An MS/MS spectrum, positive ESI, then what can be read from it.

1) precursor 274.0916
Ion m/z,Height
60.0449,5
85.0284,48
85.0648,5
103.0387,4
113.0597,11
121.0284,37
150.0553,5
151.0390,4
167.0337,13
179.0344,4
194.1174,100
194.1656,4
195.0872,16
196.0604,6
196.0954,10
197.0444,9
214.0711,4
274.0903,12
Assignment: Ion formula probably C11H16NO7+.
